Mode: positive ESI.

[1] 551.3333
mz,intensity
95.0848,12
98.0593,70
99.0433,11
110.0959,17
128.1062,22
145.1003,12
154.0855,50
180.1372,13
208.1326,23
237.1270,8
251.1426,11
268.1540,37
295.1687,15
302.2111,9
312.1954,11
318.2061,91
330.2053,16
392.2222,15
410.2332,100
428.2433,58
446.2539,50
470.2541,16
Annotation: Ion C29H47N2O8+, likely [M+NH4]+ of C29H43NO8; structure open. (p = 0.97). tR 7.5 min.
Annotated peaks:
95.0848 = C7H11+
98.0593 = C5H8NO+
99.0433 = C5H7O2+
110.0959 = C7H12N+
128.1062 = C7H14NO+
145.1003 = C11H13+
154.0855 = C8H12NO2+
208.1326 = C12H18NO2+
237.1270 = C17H17O+
251.1426 = C18H19O+
268.1540 = C14H22NO4+
295.1687 = C20H23O2+
302.2111 = C19H28NO2+
312.1954 = C20H26NO2+
318.2061 = C19H28NO3+
330.2053 = C20H28NO3+
446.2539 = C25H36NO6+
470.2541 = C27H36NO6+ loss of C2H11NO2
Candidates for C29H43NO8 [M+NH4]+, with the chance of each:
CC(=O)OC(C)C=CC(=O)NC1CC(C)C(CC=C(C)C=CC2OC(CC(=O)O)CC3(CC3)C2O)OC1C, p=0.10
CC(=O)CC1CC2(CO2)C(O)C(C=CC(C)=CCC2OC(C)C(NC(=O)C=CC(C)OC(C)=O)CC2C)O1, p=0.03
CC(=O)OC(C)C=CC(=O)NC1CC(C)C(CC=C(C)C=CC2CC3(CC(CC(=O)O)O2)OC3C)OC1C, p=0.03
not listed, p=0.84

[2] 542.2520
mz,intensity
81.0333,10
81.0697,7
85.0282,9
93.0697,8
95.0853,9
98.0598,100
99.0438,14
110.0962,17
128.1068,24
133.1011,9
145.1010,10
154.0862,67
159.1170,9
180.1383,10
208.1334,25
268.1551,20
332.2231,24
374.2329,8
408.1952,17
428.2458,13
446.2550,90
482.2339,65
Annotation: Ion C27H41ClNO8+, likely [M+H]+ of C27H40ClNO8; structure open. (p = 0.76). tR 7.5 min.
Annotated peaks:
81.0333 = C5H5O+
81.0697 = C6H9+
85.0282 = C4H5O2+
93.0697 = C7H9+
95.0853 = C7H11+
98.0598 = C5H8NO+
99.0438 = C5H7O2+
110.0962 = C7H12N+
128.1068 = C7H14NO+
133.1011 = C10H13+
145.1010 = C11H13+
154.0862 = C8H12NO2+
159.1170 = C12H15+
180.1383 = C11H18NO+
208.1334 = C12H18NO2+
268.1551 = C14H22NO4+
332.2231 = C20H30NO3+
374.2329 = C22H32NO4+
408.1952 = C22H31ClNO4+
446.2550 = C25H36NO6+ loss of C2H5ClO2

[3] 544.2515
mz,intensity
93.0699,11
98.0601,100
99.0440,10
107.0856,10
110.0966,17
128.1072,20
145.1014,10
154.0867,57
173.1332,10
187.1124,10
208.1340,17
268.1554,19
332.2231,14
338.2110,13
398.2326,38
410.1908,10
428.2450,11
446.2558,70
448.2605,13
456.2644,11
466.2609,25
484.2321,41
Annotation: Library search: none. Formula: undetermined. Small ions: 154.0867 C8H12NO2+, 145.1014 C11H13+, 128.1072 C7H14NO+, 110.0966 C7H12N+, 107.0856 C8H11+, 99.0440 C5H7O2+, 98.0601 C5H8NO+, 93.0699 C7H9+. tR 7.5 min.

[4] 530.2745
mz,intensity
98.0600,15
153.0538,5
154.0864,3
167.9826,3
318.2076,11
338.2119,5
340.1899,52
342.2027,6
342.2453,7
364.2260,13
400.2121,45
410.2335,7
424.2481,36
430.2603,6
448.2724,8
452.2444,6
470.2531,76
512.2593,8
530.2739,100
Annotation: Tentatively CC(=O)OC(C)C=CC(=O)NC1CC(C)C(CC=C(C)C=CC2OC(C)(O)CC3(CO3)C2O)OC1C or a related isomer (C27H41NO8, [M+Na]+). Class: Fatty Acyls. (p = 0.58). tR 7.6 min.
Annotated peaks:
98.0600 = C5H8NO+
153.0538 = C8H9O3+
154.0864 = C8H12NO2+
318.2076 = C19H28NO3+
338.2119 = C22H28NO2+
340.1899 = C21H26NO3+
342.2027 = C19H29NNaO3+
400.2121 = C23H30NO5+
410.2335 = C25H32NO4+
424.2481 = C26H34NO4+
430.2603 = C25H36NO5+
452.2444 = C27H34NO5+ loss of H7NaO3
530.2739 = precursor
Candidates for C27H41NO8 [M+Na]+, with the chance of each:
CC(=O)OC(C)C=CC(=O)NC1CC(C)C(CC=C(C)C=CC2OC(C)(O)CC3(CO3)C2O)OC1C, p=0.26
CC(=O)OCC=CC(=O)NC1CC(C)C(CC=C(C)C=CC2OC(CC=O)CC(CO)C2O)OC1C, p=0.03
not listed, p=0.71

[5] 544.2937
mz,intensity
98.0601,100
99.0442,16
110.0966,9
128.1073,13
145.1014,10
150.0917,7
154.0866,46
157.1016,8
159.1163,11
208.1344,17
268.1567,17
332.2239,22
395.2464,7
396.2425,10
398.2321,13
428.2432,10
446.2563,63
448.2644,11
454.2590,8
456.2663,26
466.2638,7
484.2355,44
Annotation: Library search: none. Formula: undetermined. Small ions: 159.1163 C12H15+, 157.1016 C12H13+, 154.0866 C8H12NO2+, 150.0917 C9H12NO+, 145.1014 C11H13+, 128.1073 C7H14NO+, 110.0966 C7H12N+, 99.0442 C5H7O2+, 98.0601 C5H8NO+. tR 7.6 min.

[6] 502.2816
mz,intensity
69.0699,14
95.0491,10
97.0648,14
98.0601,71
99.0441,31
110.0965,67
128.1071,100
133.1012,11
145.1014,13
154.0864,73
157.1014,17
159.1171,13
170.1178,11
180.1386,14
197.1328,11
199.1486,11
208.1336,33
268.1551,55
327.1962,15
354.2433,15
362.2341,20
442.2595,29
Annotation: Tentatively CC(=O)OC(C)C=CC(=O)NC1CC(C)C(CC=C(C)C=CC2OC(CC=O)CC3(CO3)C2O)OC1C or a related isomer (C28H41NO8, [M+H-H2O]+). (p = 0.51). tR 7.6 min.
Annotated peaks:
69.0699 = C5H9+
95.0491 = C6H7O+
97.0648 = C6H9O+
98.0601 = C5H8NO+
99.0441 = C5H7O2+
110.0965 = C7H12N+
128.1071 = C7H14NO+
133.1012 = C10H13+
145.1014 = C11H13+
154.0864 = C8H12NO2+
157.1014 = C12H13+
159.1171 = C12H15+
170.1178 = C9H16NO2+
180.1386 = C11H18NO+
197.1328 = C15H17+
199.1486 = C15H19+
208.1336 = C12H18NO2+
268.1551 = C14H22NO4+
327.1962 = C21H27O3+
354.2433 = C23H32NO2+
442.2595 = C26H36NO5+ loss of C2H4O2
Candidates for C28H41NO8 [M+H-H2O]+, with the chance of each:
Thailanstatin D, CC(=O)OC(C)C=CC(=O)NC1CC(C)C(CC=C(C)C=CC2CC3(CO3)CC(CC(=O)O)O2)OC1C, p=0.19
CC(=O)OC(C)C=CC(=O)NC1CC(C)C(CC=C(C)C=CC2OC(CC=O)CC3(CO3)C2O)OC1C, p=0.07
Spliceostatin D, C=C1CC(CC(=O)O)OC(C=CC(C)=CCC2OC(C)C(NC(=O)C=CC(C)OC(C)=O)CC2C)C1O, p=0.06
not listed, p=0.68

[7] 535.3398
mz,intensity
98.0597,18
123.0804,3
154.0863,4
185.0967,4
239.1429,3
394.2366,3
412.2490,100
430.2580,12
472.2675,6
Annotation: Ion C29H47N2O7+, likely [M+NH4]+ of C29H43NO7; structure open. tR 7.6 min.

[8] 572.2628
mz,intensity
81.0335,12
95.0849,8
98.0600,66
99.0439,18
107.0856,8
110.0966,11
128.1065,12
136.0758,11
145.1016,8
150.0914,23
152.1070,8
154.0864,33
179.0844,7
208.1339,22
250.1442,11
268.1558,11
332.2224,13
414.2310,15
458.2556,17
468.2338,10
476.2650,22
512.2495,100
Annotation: Ion C28H43ClNO9+, likely [M+H]+ of C28H42ClNO9; structure open. (p = 0.88). tR 7.6 min.
Annotated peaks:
81.0335 = C5H5O+
95.0849 = C7H11+
98.0600 = C5H8NO+
99.0439 = C5H7O2+
107.0856 = C8H11+
110.0966 = C7H12N+
128.1065 = C7H14NO+
136.0758 = C8H10NO+
145.1016 = C11H13+
150.0914 = C9H12NO+
152.1070 = C9H14NO+
154.0864 = C8H12NO2+
208.1339 = C12H18NO2+
250.1442 = C14H20NO3+
332.2224 = C20H30NO3+
414.2310 = C26H35ClO2+•
476.2650 = C26H38NO7+ loss of C2H5ClO2
Candidates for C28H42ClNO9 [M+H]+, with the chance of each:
Thailanstatin B, CC(=O)OC(C)C=CC(=O)NC1CC(C)C(CC=C(C)C=CC2OC(CC(=O)O)CC(O)(CCl)C2O)OC1C, p=0.56
not listed, p=0.44

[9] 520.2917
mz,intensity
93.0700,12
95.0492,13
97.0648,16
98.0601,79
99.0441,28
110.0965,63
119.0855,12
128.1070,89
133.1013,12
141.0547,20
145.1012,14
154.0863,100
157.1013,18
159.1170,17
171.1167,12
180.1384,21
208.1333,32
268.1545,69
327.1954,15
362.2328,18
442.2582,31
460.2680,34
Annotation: Tentatively CC(=O)OC(C)C=CC(=O)NC1CC(C)C(CC=C(C)C=CC2OC(CC=O)CC3(CO3)C2O)OC1C or a related isomer (C28H41NO8, [M+H]+). (p = 0.51). tR 7.6 min.
Annotated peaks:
93.0700 = C7H9+
95.0492 = C6H7O+
97.0648 = C6H9O+
98.0601 = C5H8NO+
99.0441 = C5H7O2+
110.0965 = C7H12N+
119.0855 = C9H11+
128.1070 = C7H14NO+
133.1013 = C10H13+
141.0547 = C7H9O3+
145.1012 = C11H13+
154.0863 = C8H12NO2+
157.1013 = C12H13+
159.1170 = C12H15+
171.1167 = C13H15+
180.1384 = C11H18NO+
208.1333 = C12H18NO2+
268.1545 = C14H22NO4+
327.1954 = C21H27O3+
362.2328 = C21H32NO4+
442.2582 = C26H36NO5+ loss of C2H6O3
460.2680 = C26H38NO6+ loss of C2H4O2
Candidates, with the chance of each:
Thailanstatin D, CC(=O)OC(C)C=CC(=O)NC1CC(C)C(CC=C(C)C=CC2CC3(CO3)CC(CC(=O)O)O2)OC1C as [M+H]+, p=0.20
CC(=O)OC(C)C=CC(=O)NC1CC(C)C(CC=C(C)C=CC2OC(CC(=O)O)CC(CO)C2O)OC1C as [M+H-H2O]+, p=0.04
CC(=O)OC(C)C=CC(=O)NC1CC(C)C(CC=C(C)C=CC2OC(CC=O)CC3(CO3)C2O)OC1C as [M+H]+, p=0.04
not listed, p=0.72

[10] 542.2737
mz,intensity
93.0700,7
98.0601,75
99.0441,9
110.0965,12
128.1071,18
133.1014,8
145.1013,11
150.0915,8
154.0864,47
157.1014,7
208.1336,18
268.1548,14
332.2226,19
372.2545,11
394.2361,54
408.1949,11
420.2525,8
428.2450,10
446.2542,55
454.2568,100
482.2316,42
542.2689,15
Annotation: Tentative composition C28H41NNaO8+. (p = 0.51). tR 7.6 min.
Annotated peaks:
93.0700 = C7H9+
98.0601 = C5H8NO+
99.0441 = C5H7O2+
110.0965 = C7H12N+
128.1071 = C7H14NO+
133.1014 = C10H13+
145.1013 = C11H13+
150.0915 = C9H12NO+
154.0864 = C8H12NO2+
157.1014 = C12H13+
208.1336 = C12H18NO2+
268.1548 = C14H22NO4+
332.2226 = C20H30NO3+
372.2545 = C23H34NO3+
394.2361 = C23H33NNaO3+
446.2542 = C25H36NO6+ loss of C3H5NaO2
454.2568 = C25H37NNaO5+ loss of C3H4O3
542.2689 = precursor

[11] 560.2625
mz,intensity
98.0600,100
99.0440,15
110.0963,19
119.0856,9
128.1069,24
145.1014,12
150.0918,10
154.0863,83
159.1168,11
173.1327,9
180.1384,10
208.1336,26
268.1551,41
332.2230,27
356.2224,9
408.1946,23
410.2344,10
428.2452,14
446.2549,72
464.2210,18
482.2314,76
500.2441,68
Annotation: Ion C27H43ClNO9+, likely [M+H]+ of C27H42ClNO9; structure open. Class: Fatty Acyls. (p = 0.85). tR 7.6 min.
Annotated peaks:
98.0600 = C5H8NO+
99.0440 = C5H7O2+
110.0963 = C7H12N+
119.0856 = C9H11+
128.1069 = C7H14NO+
145.1014 = C11H13+
150.0918 = C9H12NO+
154.0863 = C8H12NO2+
159.1168 = C12H15+
173.1327 = C13H17+
180.1384 = C11H18NO+
208.1336 = C12H18NO2+
268.1551 = C14H22NO4+
332.2230 = C20H30NO3+
408.1946 = C22H31ClNO4+
446.2549 = C25H36NO6+
464.2210 = C25H35ClNO5+ loss of C2H8O4
482.2314 = C25H37ClNO6+ loss of C2H6O3
Candidates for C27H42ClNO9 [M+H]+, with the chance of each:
CC(=O)OC(C)C=CC(=O)NC1CC(C)C(CC=C(C)C=CC2OC(C)(O)C(O)C(O)(CCl)C2O)OC1C (in silico), p=0.10
not listed, p=0.90

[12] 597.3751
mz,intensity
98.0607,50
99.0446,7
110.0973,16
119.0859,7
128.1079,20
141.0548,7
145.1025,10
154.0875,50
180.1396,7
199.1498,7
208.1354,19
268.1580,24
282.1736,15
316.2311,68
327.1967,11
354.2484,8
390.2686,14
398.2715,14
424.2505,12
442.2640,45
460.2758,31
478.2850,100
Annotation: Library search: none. Formula: undetermined. Small ions: 141.0548 C7H9O3+, 119.0859 C9H11+, 99.0446 C5H7O2+. tR 7.6 min.

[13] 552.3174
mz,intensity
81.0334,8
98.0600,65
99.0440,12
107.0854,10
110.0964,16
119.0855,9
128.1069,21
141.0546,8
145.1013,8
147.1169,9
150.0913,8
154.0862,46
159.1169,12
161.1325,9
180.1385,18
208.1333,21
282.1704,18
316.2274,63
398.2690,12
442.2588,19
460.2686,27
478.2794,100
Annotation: Ion C29H46NO9+, likely [M+H]+ of C29H45NO9; structure open. (p = 0.83). tR 7.6 min.
Annotated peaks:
81.0334 = C5H5O+
98.0600 = C5H8NO+
99.0440 = C5H7O2+
107.0854 = C8H11+
110.0964 = C7H12N+
119.0855 = C9H11+
128.1069 = C7H14NO+
141.0546 = C7H9O3+
145.1013 = C11H13+
147.1169 = C11H15+
150.0913 = C9H12NO+
154.0862 = C8H12NO2+
159.1169 = C12H15+
161.1325 = C12H17+
180.1385 = C11H18NO+
208.1333 = C12H18NO2+
282.1704 = C15H24NO4+
316.2274 = C20H30NO2+
398.2690 = C25H36NO3+
442.2588 = C26H36NO5+
460.2686 = C26H38NO6+ loss of C3H8O3
478.2794 = C26H40NO7+ loss of C3H6O2

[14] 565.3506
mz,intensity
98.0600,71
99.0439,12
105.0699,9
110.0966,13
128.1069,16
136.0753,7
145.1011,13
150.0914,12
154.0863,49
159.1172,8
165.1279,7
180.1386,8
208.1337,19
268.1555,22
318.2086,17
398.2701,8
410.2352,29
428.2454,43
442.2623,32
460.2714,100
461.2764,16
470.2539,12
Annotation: Ion C30H49N2O8+, likely [M+NH4]+ of C30H45NO8; structure open. (p = 0.75). tR 7.7 min.
Annotated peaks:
98.0600 = C5H8NO+
99.0439 = C5H7O2+
105.0699 = C8H9+
110.0966 = C7H12N+
128.1069 = C7H14NO+
136.0753 = C8H10NO+
145.1011 = C11H13+
150.0914 = C9H12NO+
154.0863 = C8H12NO2+
159.1172 = C12H15+
165.1279 = C11H17O+
180.1386 = C11H18NO+
208.1337 = C12H18NO2+
398.2701 = C25H36NO3+
460.2714 = C29H36N2O3+•
470.2539 = C27H36NO6+ loss of C3H13NO2
Candidates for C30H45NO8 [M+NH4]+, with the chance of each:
CC(C=CC1CC2(CO2)CC(CC(=O)O)O1)=CCC1OC(C)C(NC(=O)C=CC(C)OC(=O)C(C)C)CC1C (in silico), p=0.09
COC(=O)CC1CC2(CO2)C(C)C(C=CC(C)=CCC2OC(C)C(NC(=O)C=CC(C)OC(C)=O)CC2C)O1, p=0.06
CCC(=O)CC1CC2(CO2)C(O)C(C=CC(C)=CCC2OC(C)C(NC(=O)C=CC(C)OC(C)=O)CC2C)O1, p=0.06
not listed, p=0.79

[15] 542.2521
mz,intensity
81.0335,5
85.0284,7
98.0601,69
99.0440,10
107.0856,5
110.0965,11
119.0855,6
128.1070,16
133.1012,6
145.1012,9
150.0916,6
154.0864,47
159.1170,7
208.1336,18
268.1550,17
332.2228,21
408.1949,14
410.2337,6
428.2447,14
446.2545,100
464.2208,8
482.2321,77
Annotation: Ion C27H41ClNO8+, likely [M+H]+ of C27H40ClNO8; structure open. (p = 0.76). tR 7.7 min.
Annotated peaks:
81.0335 = C5H5O+
85.0284 = C4H5O2+
98.0601 = C5H8NO+
99.0440 = C5H7O2+
107.0856 = C8H11+
110.0965 = C7H12N+
119.0855 = C9H11+
128.1070 = C7H14NO+
133.1012 = C10H13+
145.1012 = C11H13+
150.0916 = C9H12NO+
154.0864 = C8H12NO2+
159.1170 = C12H15+
208.1336 = C12H18NO2+
268.1550 = C14H22NO4+
332.2228 = C20H30NO3+
408.1949 = C22H31ClNO4+
410.2337 = C25H32NO4+
428.2447 = C25H34NO5+
446.2545 = C25H36NO6+ loss of C2H5ClO2
464.2208 = C25H35ClNO5+ loss of C2H6O3
482.2321 = C25H37ClNO6+ loss of C2H4O2

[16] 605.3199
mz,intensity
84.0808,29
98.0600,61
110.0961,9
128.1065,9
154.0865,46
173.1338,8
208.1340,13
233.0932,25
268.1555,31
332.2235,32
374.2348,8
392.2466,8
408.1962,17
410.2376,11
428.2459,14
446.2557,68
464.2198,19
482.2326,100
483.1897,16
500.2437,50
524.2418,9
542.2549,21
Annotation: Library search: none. Formula: undetermined. Small ions: 154.0865 C8H12NO2+, 110.0961 C7H12N+, 98.0600 C5H8NO+, 84.0808 C5H10N+. Often a marker: 84.0808 (lysine or pipecolate immonium); isomers are possible. tR 7.7 min.

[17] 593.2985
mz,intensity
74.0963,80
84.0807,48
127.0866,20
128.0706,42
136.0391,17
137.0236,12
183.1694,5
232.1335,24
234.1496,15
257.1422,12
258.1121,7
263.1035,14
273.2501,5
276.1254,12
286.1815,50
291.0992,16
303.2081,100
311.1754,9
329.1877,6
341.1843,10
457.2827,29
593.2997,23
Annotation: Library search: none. Formula: undetermined. Small ions: 128.0706 C6H10NO2+, 127.0866 C6H11N2O+, 84.0807 C5H10N+, 74.0963 C4H12N+. Often a marker: 84.0807 (lysine or pipecolate immonium); isomers are possible. tR 7.7 min.

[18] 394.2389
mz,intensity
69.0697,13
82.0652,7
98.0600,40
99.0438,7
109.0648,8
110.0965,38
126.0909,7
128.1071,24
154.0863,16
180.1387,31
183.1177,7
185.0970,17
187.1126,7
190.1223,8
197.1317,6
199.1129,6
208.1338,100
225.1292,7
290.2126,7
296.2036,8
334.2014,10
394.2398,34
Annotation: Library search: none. Formula: undetermined. Small ions: 154.0863 C8H12NO2+, 128.1071 C7H14NO+, 110.0965 C7H12N+, 109.0648 C7H9O+, 99.0438 C5H7O2+, 98.0600 C5H8NO+, 82.0652 C5H8N+, 69.0697 C5H9+. tR 7.7 min.

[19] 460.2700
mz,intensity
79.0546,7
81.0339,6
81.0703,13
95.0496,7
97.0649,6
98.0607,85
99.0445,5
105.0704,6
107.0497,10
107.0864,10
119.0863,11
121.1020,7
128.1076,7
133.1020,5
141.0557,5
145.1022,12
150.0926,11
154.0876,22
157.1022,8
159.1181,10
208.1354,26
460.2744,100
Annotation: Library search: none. Formula: undetermined. Small ions: 128.1076 C7H14NO+, 107.0497 C7H7O+, 105.0704 C8H9+, 99.0445 C5H7O2+, 98.0607 C5H8NO+, 97.0649 C6H9O+, 95.0496 C6H7O+, 81.0703 C6H9+, 81.0339 C5H5O+, 79.0546 C6H7+. tR 7.7 min.

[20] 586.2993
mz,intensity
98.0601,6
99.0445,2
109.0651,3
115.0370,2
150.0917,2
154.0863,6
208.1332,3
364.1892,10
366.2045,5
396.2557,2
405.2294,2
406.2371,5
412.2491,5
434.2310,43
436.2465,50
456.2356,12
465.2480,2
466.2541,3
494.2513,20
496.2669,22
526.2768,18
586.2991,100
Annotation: Tentatively COC1(C)CC2(CO2)C(OC(C)=O)C(C=CC(C)=CCC2OC(C)C(NC(=O)C=CC(C)OC(C)=O)CC2C)O1 or a related isomer (C30H45NO9, [M+Na]+). (p = 0.51). tR 7.8 min.
Annotated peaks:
98.0601 = C5H8NO+
109.0651 = C7H9O+
154.0863 = C8H12NO2+
208.1332 = C12H18NO2+
364.1892 = C21H27NNaO3+
366.2045 = C21H29NNaO3+
412.2491 = C25H34NO4+
436.2465 = C25H35NNaO4+
456.2356 = C24H35NNaO6+
465.2480 = C25H37O8+
494.2513 = C27H37NNaO6+ loss of C3H8O3
496.2669 = C27H39NNaO6+ loss of C3H6O3
526.2768 = C28H41NNaO7+ loss of C2H4O2
586.2991 = precursor
Candidates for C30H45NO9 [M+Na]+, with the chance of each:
COC(=O)CC1CC2(CO2)C(OC)C(C=CC(C)=CCC2OC(C)C(NC(=O)C=CC(C)OC(C)=O)CC2C)O1, p=0.08
COC1(C)CC2(CO2)C(OC(C)=O)C(C=CC(C)=CCC2OC(C)C(NC(=O)C=CC(C)OC(C)=O)CC2C)O1, p=0.08
not listed, p=0.84

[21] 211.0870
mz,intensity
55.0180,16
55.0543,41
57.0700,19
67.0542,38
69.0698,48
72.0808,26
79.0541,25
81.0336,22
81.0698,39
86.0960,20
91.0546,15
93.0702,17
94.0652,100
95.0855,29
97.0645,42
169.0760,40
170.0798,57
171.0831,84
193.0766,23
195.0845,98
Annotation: Tentative composition C13H11N2O+. tR 7.8 min.

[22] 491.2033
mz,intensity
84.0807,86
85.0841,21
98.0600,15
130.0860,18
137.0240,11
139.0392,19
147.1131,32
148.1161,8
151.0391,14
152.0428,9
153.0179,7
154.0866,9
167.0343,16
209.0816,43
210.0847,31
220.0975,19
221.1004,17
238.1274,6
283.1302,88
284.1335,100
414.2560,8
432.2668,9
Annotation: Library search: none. Formula: undetermined. Small ions: 154.0866 C8H12NO2+, 147.1131 C6H15N2O2+, 139.0392 C7H7O3+, 130.0860 C6H12NO2+, 98.0600 C5H8NO+, 84.0807 C5H10N+. Often a marker: 84.0807 (lysine or pipecolate immonium); isomers are possible. tR 7.8 min.

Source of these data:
Species: Burkholderia
Instrument: Orbitrap ID-X
Medium: M9
Method: Orbitrap ID-X LC-MS/MS
Extract: butanol
Dataset: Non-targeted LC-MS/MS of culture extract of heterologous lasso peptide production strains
